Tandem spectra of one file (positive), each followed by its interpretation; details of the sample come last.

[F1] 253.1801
57.0707	23	C4H9+
71.0863	5	C5H11+
141.0543	44	C7H9O3+
179.1065	6	C11H15O2+
197.1166	100	C11H17O3+
Annotation: Likely formula C15H24O3 ([M+H]+, ion C15H25O3+). It comes off at 3916 s.

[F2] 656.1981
243.0637	7	C14H11O4+
259.0596	21	C14H11O5+
261.0750	100	C14H13O5+
301.0705	18	C16H13O6+
519.1287	25	C28H23O10+
549.5418	5
561.1399	8	C30H25O11+
579.1484	20	C30H27O12+
Annotation: Best ion formula, uncertain: C32H34NO14+. It comes off at 3896 s.

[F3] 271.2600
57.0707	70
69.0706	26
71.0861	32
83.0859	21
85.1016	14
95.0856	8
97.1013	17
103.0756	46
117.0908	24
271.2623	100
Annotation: By mass alone: 71.0861 C5H11+, 69.0706 C5H9+. It comes off at 3950 s.

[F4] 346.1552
155.1175	3
248.1434	5	C18H18N+
291.1468	30
301.1322	5	C20H17N2O+
306.1356	47	C19H18N2O2+•
319.1429	100	C20H19N2O2+
329.1280	22	C21H17N2O2+
346.1535	29	precursor
Annotation: Likely formula C21H19N3O2 ([M+H]+, ion C21H20N3O2+). It comes off at 3898 s.

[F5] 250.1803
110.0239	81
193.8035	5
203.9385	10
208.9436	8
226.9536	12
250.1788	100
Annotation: By mass alone: 110.0239 C5H4NO2+. Tentative formulas, best first: C15H24NO2+ 0.33. It comes off at 3929 s.

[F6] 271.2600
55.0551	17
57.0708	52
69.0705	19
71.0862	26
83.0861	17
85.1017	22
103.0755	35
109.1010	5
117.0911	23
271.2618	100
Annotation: By mass alone: 71.0862 C5H11+, 69.0705 C5H9+. It comes off at 3944 s.

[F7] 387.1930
57.0706	3
83.0496	14	C5H7O+
101.0600	4
175.0148	33
227.0465	3
231.0780	10
275.0671	20	C13H11N2O5+
331.1291	100	C17H19N2O5+
387.1924	3	precursor
Annotation: Best ion formula, uncertain: C21H27N2O5+. It comes off at 3953 s.

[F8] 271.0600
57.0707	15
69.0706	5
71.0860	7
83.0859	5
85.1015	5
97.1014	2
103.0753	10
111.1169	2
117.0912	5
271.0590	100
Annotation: By mass alone: 117.0912 C6H13O2+, 103.0753 C5H11O2+, 85.1015 C6H13+, 83.0859 C6H11+, 71.0860 C5H11+, 69.0706 C5H9+, 57.0707 C4H9+. It comes off at 3947 s.

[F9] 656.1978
243.0648	13	C14H11O4+
259.0596	32	C14H11O5+
261.0750	100	C14H13O5+
301.0706	16	C16H13O6+
319.0803	7	C16H15O7+
321.0954	5	C16H17O7+
493.4958	4
519.1295	22	C28H23O10+
561.1403	7	C30H25O11+
579.1460	15	C30H27O12+
Annotation: Best ion formula, uncertain: C32H34NO14+. It comes off at 3895 s.

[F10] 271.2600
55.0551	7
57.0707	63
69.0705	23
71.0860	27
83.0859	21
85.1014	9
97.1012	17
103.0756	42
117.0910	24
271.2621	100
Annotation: By mass alone: 71.0860 C5H11+, 69.0705 C5H9+, 55.0551 C4H7+. It comes off at 3948 s.

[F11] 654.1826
257.0802	56	C15H13O4+
259.0595	53	C14H11O5+
261.0749	51	C14H13O5+
273.0743	57	C15H13O5+
275.0899	84	C15H15O5+
283.0597	42	C16H11O5+
301.0702	53	C16H13O6+
317.0649	50	C16H13O7+
319.0801	100	C16H15O7+
577.1322	62	C30H25O12+
Annotation: Best ion formula, uncertain: C32H32NO14+. It comes off at 3933 s.

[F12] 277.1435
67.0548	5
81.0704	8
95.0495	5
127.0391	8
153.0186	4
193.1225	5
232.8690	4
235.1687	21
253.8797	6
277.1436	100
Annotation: Best ion formula, uncertain: C16H21O4+. It comes off at 3952 s.

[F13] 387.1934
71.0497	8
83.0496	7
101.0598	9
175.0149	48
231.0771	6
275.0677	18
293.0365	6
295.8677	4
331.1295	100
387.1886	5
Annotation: Mass differences fit C4H8 to 331.1295. Tentative formulas, best first: C19H32O6P+ 0.50; C24H28NaO3+ 0.08. Top candidate: [M+H]+ of C19H31O6P. Assuming C19H32O6P+: fragment formulas: 331.1295 C15H24O6P+, 275.0677 C11H16O6P+, 231.0771 C10H16O4P+, 175.0149 C6H8O4P+, 101.0598 C5H9O2+, 83.0496 C5H7O+, 71.0497 C4H7O+. It comes off at 3949 s.

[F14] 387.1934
57.0708	4
71.0499	6	C4H7O+
83.0496	12	C5H7O+
101.0602	9	C5H9O2+
175.0149	40
227.0466	2
231.0780	11
275.0673	14	C13H11N2O5+
331.1293	100	C17H19N2O5+
387.1913	3	precursor
Annotation: Best ion formula, uncertain: C21H27N2O5+. It comes off at 3958 s.

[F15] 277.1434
67.0549	5	C5H7+
69.0706	9	C5H9+
81.0342	4	C5H5O+
81.0705	5	C6H9+
95.0495	11	C6H7O+
127.0391	14	C6H7O3+
151.1112	4	C10H15O+
193.1224	13	C12H17O2+
235.1693	11
277.1427	100	precursor
Annotation: Likely formula C16H20O4 ([M+H]+, ion C16H21O4+). Likely class: Pyrans. It comes off at 3955 s.
Ranked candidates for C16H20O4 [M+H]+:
  CCCCCC=CC=CC(=O)Cc1cc(O)cc(=O)o1 (in silico) 0.20
  none of these 0.80

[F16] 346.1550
276.1368	7	C19H18NO+
278.1417	6
291.1483	29	C19H19N2O+
301.1334	12	C20H17N2O+
306.1357	46	C19H18N2O2+•
317.1510	14	C20H19N3O+•
318.1602	5	C20H20N3O+
319.1430	100	C20H19N2O2+
329.1279	24	C21H17N2O2+
346.1532	38	precursor
Annotation: Likely formula C21H19N3O2 ([M+H]+, ion C21H20N3O2+). It comes off at 3895 s.

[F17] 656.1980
241.0489	10	C14H9O4+
243.0655	12	C14H11O4+
259.0591	36	C14H11O5+
261.0748	100	C14H13O5+
301.0703	20	C16H13O6+
303.0848	5	C16H15O6+
319.0798	12	C16H15O7+
519.1281	23	C28H23O10+
561.1375	12	C30H25O11+
579.1479	24	C30H27O12+
Annotation: Best ion formula, uncertain: C32H34NO14+. It comes off at 3893 s.

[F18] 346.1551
53.9927	5
215.7874	6
223.1340	6
291.1479	24	C19H19N2O+
301.1328	6	C20H17N2O+
306.1356	47	C19H18N2O2+•
317.1496	8
319.1433	100	C20H19N2O2+
329.1274	11	C21H17N2O2+
346.1536	27	precursor
Annotation: Likely formula C21H19N3O2 ([M+H]+, ion C21H20N3O2+). It comes off at 3901 s.

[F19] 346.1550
278.1413	4
291.1471	25	C19H19N2O+
301.1331	12	C20H17N2O+
306.1348	45	C19H18N2O2+•
317.1529	11	C20H19N3O+•
318.1574	3
319.1429	100	C20H19N2O2+
329.1268	24	C21H17N2O2+
329.2948	4
346.1523	28	precursor
Annotation: Likely formula C21H19N3O2 ([M+H]+, ion C21H20N3O2+). It comes off at 3892 s.

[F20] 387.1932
57.0706	4
71.0498	3
83.0498	12	C5H7O+
84.0718	3
101.0597	5	C5H9O2+
168.0927	3
175.0147	41
231.0779	12
275.0678	18
331.1295	100	C17H19N2O5+
Annotation: Best ion formula, uncertain: C21H27N2O5+. It comes off at 3950 s.

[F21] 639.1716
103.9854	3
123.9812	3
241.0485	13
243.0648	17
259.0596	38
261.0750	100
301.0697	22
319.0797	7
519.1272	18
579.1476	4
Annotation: Tentative formulas, best first: C32H31O14+ 0.78. Top candidate: [M+H]+ of C32H30O14. Assuming C32H31O14+: fragments: 579.1476 C30H27O12+, 519.1272 C28H23O10+, 319.0797 C16H15O7+, 301.0697 C16H13O6+, 261.0750 C14H13O5+, 259.0596 C14H11O5+, 243.0648 C14H11O4+, 241.0485 C14H9O4+. It comes off at 3892 s.

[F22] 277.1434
67.0547	5	C5H7+
69.0705	4	C5H9+
81.0705	11	C6H9+
95.0496	12	C6H7O+
111.0078	4	C5H3O3+
127.0393	6	C6H7O3+
151.1111	4	C10H15O+
193.1225	6	C12H17O2+
235.1689	18
277.1425	100	precursor
Annotation: Best ion formula, uncertain: C16H21O4+. It comes off at 3953 s.

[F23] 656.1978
243.0648	12	C14H11O4+
259.0590	35	C14H11O5+
261.0748	100	C14H13O5+
301.0691	21	C16H13O6+
303.0847	9	C16H15O6+
319.0806	9	C16H15O7+
321.0960	8	C16H17O7+
519.1278	19	C28H23O10+
561.1384	7	C30H25O11+
579.1484	17	C30H27O12+
Annotation: Best ion formula, uncertain: C32H34NO14+. It comes off at 3890 s.

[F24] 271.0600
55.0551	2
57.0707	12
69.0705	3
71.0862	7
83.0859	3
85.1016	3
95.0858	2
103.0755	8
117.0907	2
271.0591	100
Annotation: By mass alone: 103.0755 C5H11O2+, 85.1016 C6H13+, 83.0859 C6H11+, 71.0862 C5H11+, 69.0705 C5H9+, 57.0707 C4H9+. Tentative formulas, best first: C7H15N2O7S+ 0.10. It comes off at 3946 s.

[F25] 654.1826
241.0481	42	C14H9O4+
257.0806	44	C15H13O4+
259.0597	33	C14H11O5+
261.0756	42	C14H13O5+
273.0747	46	C15H13O5+
275.0900	58	C15H15O5+
301.0696	51	C16H13O6+
317.0647	33	C16H13O7+
319.0797	100	C16H15O7+
577.1354	36	C30H25O12+
Annotation: Best ion formula, uncertain: C32H32NO14+. It comes off at 3931 s.

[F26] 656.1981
241.0493	8	C14H9O4+
243.0647	11	C14H11O4+
259.0591	35	C14H11O5+
261.0747	100	C14H13O5+
301.0695	18	C16H13O6+
303.0854	8	C16H15O6+
319.0803	10	C16H15O7+
519.1269	21	C28H23O10+
561.1342	8
579.1497	17	C30H27O12+
Annotation: Best ion formula, uncertain: C32H34NO14+. It comes off at 3891 s.

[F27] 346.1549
274.1457	5
276.1375	5	C19H18NO+
278.1421	4
291.1476	27	C19H19N2O+
301.1318	7	C20H17N2O+
306.1352	48	C19H18N2O2+•
317.1525	5
319.1429	100	C20H19N2O2+
329.1270	20	C21H17N2O2+
346.1545	24	precursor
Annotation: Likely formula C21H19N3O2 ([M+H]+, ion C21H20N3O2+). It comes off at 3889 s.

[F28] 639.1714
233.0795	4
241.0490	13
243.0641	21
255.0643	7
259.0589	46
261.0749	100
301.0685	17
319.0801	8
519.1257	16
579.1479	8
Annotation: Tentative formulas, best first: C32H31O14+ 0.71. Top candidate: [M+H]+ of C32H30O14. Assuming C32H31O14+: main product ions: 579.1479 C30H27O12+, 519.1257 C28H23O10+, 319.0801 C16H15O7+, 301.0685 C16H13O6+, 261.0749 C14H13O5+, 259.0589 C14H11O5+, 255.0643 C15H11O4+, 243.0641 C14H11O4+, 241.0490 C14H9O4+, 233.0795 C13H13O4+. It comes off at 3889 s.

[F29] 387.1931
57.0707	6	C4H9+
71.0499	3
83.0498	10	C5H7O+
101.0598	7	C5H9O2+
175.0148	38
231.0784	14
271.9423	2
275.0662	17	C13H11N2O5+
331.1292	100	C17H19N2O5+
387.1943	2	precursor
Annotation: Best ion formula, uncertain: C21H27N2O5+. It comes off at 3955 s.

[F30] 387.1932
57.0708	2
71.0499	4
83.0497	13	C5H7O+
101.0600	4
175.0148	33
227.0464	3
231.0775	11
275.0672	15	C13H11N2O5+
331.1292	100	C17H19N2O5+
387.1938	2	precursor
Annotation: Best ion formula, uncertain: C21H27N2O5+. It comes off at 3952 s.

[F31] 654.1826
257.0802	35	C15H13O4+
259.0587	38	C14H11O5+
261.0750	43	C14H13O5+
273.0750	54	C15H13O5+
275.0901	67	C15H15O5+
283.0589	33	C16H11O5+
301.0694	49	C16H13O6+
317.0640	42	C16H13O7+
319.0802	100	C16H15O7+
577.1305	49	C30H25O12+
Annotation: Best ion formula, uncertain: C32H32NO14+. It comes off at 3928 s.

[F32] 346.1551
248.1421	4
274.1468	4
290.0901	3
291.1476	23	C19H19N2O+
301.1326	5	C20H17N2O+
306.1353	44	C19H18N2O2+•
317.1516	5
319.1431	100	C20H19N2O2+
329.1265	21	C21H17N2O2+
346.1530	34	precursor
Annotation: Likely formula C21H19N3O2 ([M+H]+, ion C21H20N3O2+). It comes off at 3896 s.

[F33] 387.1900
83.0496	5	C5H7O+
101.0597	6	C5H9O2+
175.0150	45
231.0772	17	C12H11N2O3+
275.0674	10
301.6771	4
313.1874	5
331.1292	100	C17H19N2O5+
Annotation: Best ion formula, uncertain: C21H27N2O5+. This scan alone may not settle the call. It comes off at 3947 s.

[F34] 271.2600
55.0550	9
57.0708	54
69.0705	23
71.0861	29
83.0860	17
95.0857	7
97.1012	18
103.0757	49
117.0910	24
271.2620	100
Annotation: By mass alone: 71.0861 C5H11+, 69.0705 C5H9+, 55.0550 C4H7+. It comes off at 3945 s.

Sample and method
Organism or sample type: Streptomyces coelicolor
MS platform: Diones UltiMate 3000
Preparation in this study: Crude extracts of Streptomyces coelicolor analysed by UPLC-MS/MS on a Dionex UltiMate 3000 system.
Project: Streptomyces data August 2019
Repository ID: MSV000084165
